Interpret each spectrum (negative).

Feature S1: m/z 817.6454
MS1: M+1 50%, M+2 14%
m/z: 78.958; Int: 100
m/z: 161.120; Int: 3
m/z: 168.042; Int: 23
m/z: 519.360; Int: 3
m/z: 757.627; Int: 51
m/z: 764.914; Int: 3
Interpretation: Ion formula C45H90N2O8P-; adduct and structure open. Some main peaks are unassigned, so the spectrum may be mixed. Retention time: 11.5 min. CE 40.

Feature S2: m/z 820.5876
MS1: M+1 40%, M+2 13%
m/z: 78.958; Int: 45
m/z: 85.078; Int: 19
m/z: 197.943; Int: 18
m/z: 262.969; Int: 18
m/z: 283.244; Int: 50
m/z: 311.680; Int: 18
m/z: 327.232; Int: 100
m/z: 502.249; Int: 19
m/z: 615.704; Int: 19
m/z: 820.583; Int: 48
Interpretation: Best ion formula, uncertain: C47H83NO8P-. A better scan would help confirm this. Retention time: 9.3 min. CE 40.

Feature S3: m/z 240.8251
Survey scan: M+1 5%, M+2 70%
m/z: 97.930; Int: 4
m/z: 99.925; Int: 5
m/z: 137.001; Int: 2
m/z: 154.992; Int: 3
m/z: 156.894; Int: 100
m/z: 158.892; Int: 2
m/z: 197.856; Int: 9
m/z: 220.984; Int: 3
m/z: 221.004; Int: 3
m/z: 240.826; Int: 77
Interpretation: Reads as inorganic or metal-containing ion. Estimated probability 0.80. Retention time: 10.2 min. CE 40.

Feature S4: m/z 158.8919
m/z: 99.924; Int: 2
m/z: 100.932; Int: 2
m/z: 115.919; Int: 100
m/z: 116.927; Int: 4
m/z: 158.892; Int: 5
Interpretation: Reads as inorganic or metal-containing ion. Estimated probability 0.80. The spectrum may be mixed. Retention time: 13.1 min. CE 40.

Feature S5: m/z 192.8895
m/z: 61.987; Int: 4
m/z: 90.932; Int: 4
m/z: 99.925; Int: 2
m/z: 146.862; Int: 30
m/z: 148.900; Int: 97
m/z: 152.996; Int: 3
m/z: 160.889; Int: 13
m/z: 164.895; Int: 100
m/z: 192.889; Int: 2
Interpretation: Reads as inorganic or metal-containing ion. Estimated probability 0.80. Retention time: 12.9 min. CE 40.

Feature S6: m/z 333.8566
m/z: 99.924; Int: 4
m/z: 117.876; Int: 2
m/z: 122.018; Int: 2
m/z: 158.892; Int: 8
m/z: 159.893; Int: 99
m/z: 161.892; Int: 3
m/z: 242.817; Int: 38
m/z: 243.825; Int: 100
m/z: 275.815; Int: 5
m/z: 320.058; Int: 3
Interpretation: Reads as inorganic or metal-containing ion. Estimated probability 0.80. Retention time: 12.9 min. CE 40.

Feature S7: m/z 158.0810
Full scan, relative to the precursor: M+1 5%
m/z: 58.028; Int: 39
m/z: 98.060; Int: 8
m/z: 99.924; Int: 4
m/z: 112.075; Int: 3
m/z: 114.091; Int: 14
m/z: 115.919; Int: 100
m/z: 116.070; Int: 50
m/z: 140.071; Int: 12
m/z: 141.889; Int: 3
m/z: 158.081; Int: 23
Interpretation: Losses from the precursor: H2O to 140.071, C2H2O to 116.070, CO2 to 114.091. No formula scored well. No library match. Retention time: 13.5 min. CE 40.

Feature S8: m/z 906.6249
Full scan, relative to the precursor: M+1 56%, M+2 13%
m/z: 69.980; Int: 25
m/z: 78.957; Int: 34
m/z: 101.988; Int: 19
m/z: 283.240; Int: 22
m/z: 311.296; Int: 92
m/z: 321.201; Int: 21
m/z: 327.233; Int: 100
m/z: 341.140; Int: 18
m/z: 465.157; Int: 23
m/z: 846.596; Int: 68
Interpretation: Tentatively the lipid PC 42:6 (C50H88NO8P, [M+HCOO]-). A better scan would help confirm this. Estimated probability 0.63. Retention time: 10.0 min. CE 40.

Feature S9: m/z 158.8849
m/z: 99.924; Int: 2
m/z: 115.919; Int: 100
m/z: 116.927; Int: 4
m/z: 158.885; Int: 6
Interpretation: Reads as inorganic or metal-containing ion. Estimated probability 0.80. The spectrum may be mixed. Retention time: 9.3 min. CE 40.

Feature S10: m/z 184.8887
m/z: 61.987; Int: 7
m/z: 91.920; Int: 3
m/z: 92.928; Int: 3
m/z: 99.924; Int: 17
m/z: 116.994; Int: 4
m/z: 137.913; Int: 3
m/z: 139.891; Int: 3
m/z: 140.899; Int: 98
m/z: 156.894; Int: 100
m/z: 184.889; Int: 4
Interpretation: Reads as inorganic or metal-containing ion. Estimated probability 0.80. Retention time: 10.7 min. CE 40.

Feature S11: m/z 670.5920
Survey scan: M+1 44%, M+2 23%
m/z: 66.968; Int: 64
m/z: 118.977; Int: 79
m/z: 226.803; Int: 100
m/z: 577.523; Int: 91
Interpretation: Reads as inorganic or metal-containing ion. Estimated probability 0.65. Retention time: 14.3 min. CE 40.

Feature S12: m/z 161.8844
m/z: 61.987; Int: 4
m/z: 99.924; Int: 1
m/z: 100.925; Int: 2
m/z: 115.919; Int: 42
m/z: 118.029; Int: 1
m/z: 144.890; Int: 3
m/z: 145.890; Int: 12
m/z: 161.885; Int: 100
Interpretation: Reads as inorganic or metal-containing ion. Estimated probability 0.80. The spectrum may be mixed. Retention time: 12.8 min. CE 40.

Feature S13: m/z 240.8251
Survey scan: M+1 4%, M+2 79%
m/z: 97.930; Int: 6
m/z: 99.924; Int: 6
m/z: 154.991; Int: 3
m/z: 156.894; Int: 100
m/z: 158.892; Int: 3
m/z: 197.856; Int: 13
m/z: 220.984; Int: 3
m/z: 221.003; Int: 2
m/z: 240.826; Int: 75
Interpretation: Reads as inorganic or metal-containing ion. Estimated probability 0.80. Retention time: 11.7 min. CE 40.

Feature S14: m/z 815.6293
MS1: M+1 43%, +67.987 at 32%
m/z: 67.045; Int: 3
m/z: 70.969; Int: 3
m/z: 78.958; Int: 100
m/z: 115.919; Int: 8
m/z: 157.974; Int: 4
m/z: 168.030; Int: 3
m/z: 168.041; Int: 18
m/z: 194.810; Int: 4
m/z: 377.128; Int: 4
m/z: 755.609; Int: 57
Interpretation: Ion formula C45H88N2O8P-; adduct and structure open. Some main peaks are unassigned, so the spectrum may be mixed. Retention time: 9.5 min. CE 40.

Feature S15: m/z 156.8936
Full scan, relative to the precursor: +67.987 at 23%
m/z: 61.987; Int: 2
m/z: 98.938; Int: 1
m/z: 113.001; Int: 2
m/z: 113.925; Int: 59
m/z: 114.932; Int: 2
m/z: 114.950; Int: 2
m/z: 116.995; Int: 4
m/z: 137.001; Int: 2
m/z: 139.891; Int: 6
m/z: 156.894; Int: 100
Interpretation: Reads as inorganic or metal-containing ion. Estimated probability 0.80. Retention time: 13.4 min. CE 40.

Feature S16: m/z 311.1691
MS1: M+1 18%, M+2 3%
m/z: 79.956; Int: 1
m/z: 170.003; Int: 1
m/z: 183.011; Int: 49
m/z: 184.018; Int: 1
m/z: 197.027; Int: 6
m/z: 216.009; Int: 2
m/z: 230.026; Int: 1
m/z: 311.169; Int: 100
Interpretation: Best ion formula, uncertain: C17H27O3S-. This spectrum alone may not be enough to confirm it. Estimated probability 0.83. Retention time: 12.6 min. CE 40.
Candidates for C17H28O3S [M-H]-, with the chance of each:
4-undecan-3-ylbenzenesulfonic acid, CCCCCCCCC(CC)c1ccc(S(=O)(=O)O)cc1 (9%)
4-undecan-6-ylbenzenesulfonic acid, CCCCCC(CCCCC)c1ccc(S(=O)(=O)O)cc1 (8%)
C11-LAS, CCCCCCC(CCCC)c1ccc(S(=O)(=O)O)cc1 (5%)
4-undecan-2-ylbenzenesulfonic acid, CCCCCCCCCC(C)c1ccc(S(=O)(=O)O)cc1 (5%)
none of these (73%)

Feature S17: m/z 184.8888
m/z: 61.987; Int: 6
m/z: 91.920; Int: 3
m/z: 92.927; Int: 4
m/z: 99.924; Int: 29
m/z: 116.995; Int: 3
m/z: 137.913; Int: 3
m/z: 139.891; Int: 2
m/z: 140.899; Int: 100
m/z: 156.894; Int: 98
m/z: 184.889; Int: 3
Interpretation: Reads as inorganic or metal-containing ion. Estimated probability 0.80. Retention time: 12.8 min. CE 40.

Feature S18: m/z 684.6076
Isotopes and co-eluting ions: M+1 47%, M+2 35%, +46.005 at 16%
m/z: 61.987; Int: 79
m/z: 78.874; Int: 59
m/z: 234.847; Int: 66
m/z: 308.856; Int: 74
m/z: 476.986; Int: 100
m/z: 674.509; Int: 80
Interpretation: Reads as inorganic or metal-containing ion. Estimated probability 0.65. Retention time: 14.5 min. CE 40.

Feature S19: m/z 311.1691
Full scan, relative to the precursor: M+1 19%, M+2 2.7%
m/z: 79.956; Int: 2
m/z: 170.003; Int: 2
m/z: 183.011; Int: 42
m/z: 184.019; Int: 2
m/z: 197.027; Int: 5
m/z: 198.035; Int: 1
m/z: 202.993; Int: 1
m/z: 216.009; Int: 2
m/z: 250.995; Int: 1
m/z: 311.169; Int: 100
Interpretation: Best ion formula, uncertain: C17H27O3S-. This spectrum alone may not be enough to confirm it. Estimated probability 0.83. Retention time: 8.7 min. CE 40.
Candidates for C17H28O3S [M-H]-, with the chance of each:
4-undecan-3-ylbenzenesulfonic acid, CCCCCCCCC(CC)c1ccc(S(=O)(=O)O)cc1 (9%)
4-undecan-6-ylbenzenesulfonic acid, CCCCCC(CCCCC)c1ccc(S(=O)(=O)O)cc1 (8%)
C11-LAS, CCCCCCC(CCCC)c1ccc(S(=O)(=O)O)cc1 (5%)
4-undecan-2-ylbenzenesulfonic acid, CCCCCCCCCC(C)c1ccc(S(=O)(=O)O)cc1 (5%)
none of these (73%)

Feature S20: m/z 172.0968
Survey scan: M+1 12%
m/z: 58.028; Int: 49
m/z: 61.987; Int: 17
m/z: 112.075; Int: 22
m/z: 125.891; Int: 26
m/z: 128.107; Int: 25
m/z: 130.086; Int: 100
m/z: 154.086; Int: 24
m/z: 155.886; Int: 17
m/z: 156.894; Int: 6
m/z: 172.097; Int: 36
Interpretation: Losses from the precursor: H2O to 154.086, C2H2O to 130.086, CO2 to 128.107, C2H4O2 to 112.075. Best ion formula, uncertain: C8H14NO3-. Retention time: 10.8 min. CE 40.

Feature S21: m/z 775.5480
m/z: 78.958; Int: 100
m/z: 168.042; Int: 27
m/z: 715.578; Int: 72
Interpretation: Ion formula C45H77NO7P-; adduct and structure open. What was isolated is the M+1 isotope of that ion. The spectrum may be mixed. Retention time: 7.8 min. CE 40.

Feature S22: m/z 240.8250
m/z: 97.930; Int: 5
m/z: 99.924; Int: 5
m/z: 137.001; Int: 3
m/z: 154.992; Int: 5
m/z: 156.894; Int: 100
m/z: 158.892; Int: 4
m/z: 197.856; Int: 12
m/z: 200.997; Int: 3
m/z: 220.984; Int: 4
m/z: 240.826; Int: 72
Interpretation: Reads as inorganic or metal-containing ion. Estimated probability 0.80. Retention time: 7.6 min. CE 40.

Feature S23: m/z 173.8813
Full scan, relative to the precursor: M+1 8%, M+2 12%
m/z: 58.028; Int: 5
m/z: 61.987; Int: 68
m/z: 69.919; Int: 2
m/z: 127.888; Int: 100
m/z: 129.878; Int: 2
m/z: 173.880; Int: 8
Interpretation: Reads as inorganic or metal-containing ion. Estimated probability 0.80. Retention time: 14.3 min. CE 40.

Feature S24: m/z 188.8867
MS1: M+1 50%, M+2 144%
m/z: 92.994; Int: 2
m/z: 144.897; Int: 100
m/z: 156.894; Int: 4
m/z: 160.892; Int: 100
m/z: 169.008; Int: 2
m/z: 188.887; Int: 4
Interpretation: Reads as inorganic or metal-containing ion. Estimated probability 0.80. Retention time: 13.7 min. CE 40.

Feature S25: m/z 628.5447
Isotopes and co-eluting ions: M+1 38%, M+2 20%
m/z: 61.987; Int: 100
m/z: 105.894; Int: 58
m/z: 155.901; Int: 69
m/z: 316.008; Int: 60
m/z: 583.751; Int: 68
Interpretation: Reads as inorganic or metal-containing ion. Estimated probability 0.65. Retention time: 13.4 min. CE 40.

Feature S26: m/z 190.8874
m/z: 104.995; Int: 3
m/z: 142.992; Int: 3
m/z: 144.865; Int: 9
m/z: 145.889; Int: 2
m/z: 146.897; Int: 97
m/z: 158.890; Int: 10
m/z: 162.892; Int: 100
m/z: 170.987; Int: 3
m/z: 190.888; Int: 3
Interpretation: Reads as inorganic or metal-containing ion. Estimated probability 0.80. Retention time: 13.6 min. CE 40.

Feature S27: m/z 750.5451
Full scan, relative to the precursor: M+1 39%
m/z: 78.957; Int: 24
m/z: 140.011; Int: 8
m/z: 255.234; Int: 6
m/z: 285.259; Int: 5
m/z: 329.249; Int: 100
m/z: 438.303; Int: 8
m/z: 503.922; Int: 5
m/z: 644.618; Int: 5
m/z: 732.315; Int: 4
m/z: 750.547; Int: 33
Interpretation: No formula scored well. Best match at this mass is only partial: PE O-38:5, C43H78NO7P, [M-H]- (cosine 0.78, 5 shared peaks). Retention time: 8.2 min. CE 40.

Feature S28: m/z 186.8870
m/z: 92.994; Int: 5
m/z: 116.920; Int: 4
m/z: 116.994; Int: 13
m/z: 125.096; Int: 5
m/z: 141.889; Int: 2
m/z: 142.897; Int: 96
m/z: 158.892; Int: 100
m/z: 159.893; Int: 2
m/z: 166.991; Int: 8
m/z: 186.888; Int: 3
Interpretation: Reads as inorganic or metal-containing ion. Estimated probability 0.80. Retention time: 10.3 min. CE 40.

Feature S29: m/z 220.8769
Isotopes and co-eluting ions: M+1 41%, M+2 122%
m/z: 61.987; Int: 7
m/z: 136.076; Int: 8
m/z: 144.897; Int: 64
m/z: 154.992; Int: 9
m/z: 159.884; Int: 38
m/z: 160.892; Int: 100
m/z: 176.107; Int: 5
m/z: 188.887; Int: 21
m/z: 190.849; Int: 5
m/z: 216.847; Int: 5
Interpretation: Reads as inorganic or metal-containing ion. Estimated probability 0.80. Retention time: 12.3 min. CE 40.

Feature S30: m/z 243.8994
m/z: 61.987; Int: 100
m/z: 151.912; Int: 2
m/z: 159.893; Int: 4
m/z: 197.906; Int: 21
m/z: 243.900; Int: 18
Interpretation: Reads as inorganic or metal-containing ion. A better scan would help confirm this. Estimated probability 0.78. Retention time: 14.2 min. CE 40.

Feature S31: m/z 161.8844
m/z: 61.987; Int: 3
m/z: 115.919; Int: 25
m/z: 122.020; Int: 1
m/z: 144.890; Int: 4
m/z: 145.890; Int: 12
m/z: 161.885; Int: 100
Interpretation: Reads as inorganic or metal-containing ion. Estimated probability 0.80. The spectrum may be mixed. Retention time: 10.7 min. CE 40.

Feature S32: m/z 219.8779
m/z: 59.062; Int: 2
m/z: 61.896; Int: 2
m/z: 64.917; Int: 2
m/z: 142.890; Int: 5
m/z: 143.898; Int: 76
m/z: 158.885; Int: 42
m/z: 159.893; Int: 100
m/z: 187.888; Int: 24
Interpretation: Reads as inorganic or metal-containing ion. Estimated probability 0.80. Retention time: 7.7 min. CE 40.

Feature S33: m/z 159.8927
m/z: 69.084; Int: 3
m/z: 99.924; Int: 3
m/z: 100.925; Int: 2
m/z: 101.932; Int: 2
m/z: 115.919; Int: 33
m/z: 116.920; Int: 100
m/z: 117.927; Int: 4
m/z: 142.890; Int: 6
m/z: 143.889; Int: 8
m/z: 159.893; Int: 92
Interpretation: Reads as inorganic or metal-containing ion. Estimated probability 0.80. Retention time: 12.2 min. CE 40.

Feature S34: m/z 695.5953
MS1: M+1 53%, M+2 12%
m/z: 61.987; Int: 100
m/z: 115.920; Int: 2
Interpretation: Reads as inorganic or metal-containing ion. Estimated probability 0.65. Retention time: 13.8 min. CE 40.

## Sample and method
Organism: Mus musculus
MS platform: Thermo Q Exactive Plus Orbitrap
Study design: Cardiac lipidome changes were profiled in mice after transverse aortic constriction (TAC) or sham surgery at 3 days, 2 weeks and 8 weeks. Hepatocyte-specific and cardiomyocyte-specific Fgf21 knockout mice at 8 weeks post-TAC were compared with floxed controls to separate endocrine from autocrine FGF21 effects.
Sample: genotype: Fgf21 floxed control (wild type); method: negative ion mode, reversed phase C18; material: heart; treatment: transverse aortic constriction; time: 8 weeks post-surgery
Data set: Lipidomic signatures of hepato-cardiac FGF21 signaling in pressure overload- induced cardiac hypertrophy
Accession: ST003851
